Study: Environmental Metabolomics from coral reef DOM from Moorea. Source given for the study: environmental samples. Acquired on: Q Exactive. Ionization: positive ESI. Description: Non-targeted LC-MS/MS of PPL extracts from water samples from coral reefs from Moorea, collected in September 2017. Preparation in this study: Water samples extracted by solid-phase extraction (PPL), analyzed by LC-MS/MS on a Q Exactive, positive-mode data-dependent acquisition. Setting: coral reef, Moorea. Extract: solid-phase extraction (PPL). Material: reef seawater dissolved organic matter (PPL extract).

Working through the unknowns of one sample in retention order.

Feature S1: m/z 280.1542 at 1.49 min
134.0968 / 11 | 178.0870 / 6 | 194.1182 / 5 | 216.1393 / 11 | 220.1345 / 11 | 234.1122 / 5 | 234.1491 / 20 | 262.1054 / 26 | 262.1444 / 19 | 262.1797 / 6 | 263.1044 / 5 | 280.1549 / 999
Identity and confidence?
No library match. No formula scored well. Small ions: 134.0968 C9H12N+.

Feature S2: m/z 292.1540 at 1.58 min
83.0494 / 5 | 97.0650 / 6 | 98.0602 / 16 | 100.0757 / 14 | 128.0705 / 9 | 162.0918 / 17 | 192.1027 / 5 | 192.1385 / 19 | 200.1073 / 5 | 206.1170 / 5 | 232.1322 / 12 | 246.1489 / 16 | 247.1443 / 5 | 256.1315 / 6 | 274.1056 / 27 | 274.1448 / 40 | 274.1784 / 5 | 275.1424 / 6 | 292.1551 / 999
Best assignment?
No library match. No formula scored well. Small ions: 128.0705 C6H10NO2+, 100.0757 C5H10NO+, 98.0602 C5H8NO+, 97.0650 C6H9O+, 83.0494 C5H7O+.

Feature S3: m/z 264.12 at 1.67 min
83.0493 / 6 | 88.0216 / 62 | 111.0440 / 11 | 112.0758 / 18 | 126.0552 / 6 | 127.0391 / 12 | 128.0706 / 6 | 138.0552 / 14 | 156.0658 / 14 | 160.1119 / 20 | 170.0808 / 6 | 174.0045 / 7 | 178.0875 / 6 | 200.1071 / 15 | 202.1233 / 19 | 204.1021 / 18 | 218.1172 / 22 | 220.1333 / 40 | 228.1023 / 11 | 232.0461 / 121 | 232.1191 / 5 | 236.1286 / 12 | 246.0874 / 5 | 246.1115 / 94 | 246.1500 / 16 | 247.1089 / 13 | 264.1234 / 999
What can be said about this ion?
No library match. No formula scored well. Small ions: 156.0658 C7H10NO3+, 138.0552 C7H8NO2+, 127.0391 C6H7O3+, 112.0758 C6H10NO+, 111.0440 C6H7O2+.

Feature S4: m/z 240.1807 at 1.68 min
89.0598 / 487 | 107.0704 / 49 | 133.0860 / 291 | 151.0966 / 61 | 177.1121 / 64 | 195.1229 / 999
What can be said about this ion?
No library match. No formula scored well. Small ions: 151.0966 C6H15O4+.

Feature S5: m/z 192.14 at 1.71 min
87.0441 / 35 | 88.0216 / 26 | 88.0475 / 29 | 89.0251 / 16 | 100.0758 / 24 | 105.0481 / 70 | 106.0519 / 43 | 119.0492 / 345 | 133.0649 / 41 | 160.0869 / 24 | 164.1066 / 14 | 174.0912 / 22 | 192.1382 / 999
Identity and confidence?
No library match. No formula scored well. Small ions: 100.0758 C5H10NO+.

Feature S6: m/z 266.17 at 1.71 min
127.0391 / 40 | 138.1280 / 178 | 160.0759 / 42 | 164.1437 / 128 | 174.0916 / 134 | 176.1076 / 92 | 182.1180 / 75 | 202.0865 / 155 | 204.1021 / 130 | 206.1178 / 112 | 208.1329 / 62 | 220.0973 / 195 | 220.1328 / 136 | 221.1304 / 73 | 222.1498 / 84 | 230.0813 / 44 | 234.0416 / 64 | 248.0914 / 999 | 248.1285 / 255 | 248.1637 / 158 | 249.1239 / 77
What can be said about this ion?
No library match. No formula scored well. Small ions: 164.1437 C11H18N+, 138.1280 C9H16N+.

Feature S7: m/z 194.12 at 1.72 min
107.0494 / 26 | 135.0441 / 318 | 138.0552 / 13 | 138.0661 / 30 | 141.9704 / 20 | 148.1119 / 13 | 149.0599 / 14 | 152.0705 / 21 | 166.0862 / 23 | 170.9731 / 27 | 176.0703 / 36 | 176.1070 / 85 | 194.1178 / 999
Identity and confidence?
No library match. No formula scored well.

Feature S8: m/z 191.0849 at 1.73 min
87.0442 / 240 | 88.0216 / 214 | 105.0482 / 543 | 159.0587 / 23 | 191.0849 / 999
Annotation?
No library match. No formula scored well. Small ions: 87.0442 C4H7O2+.
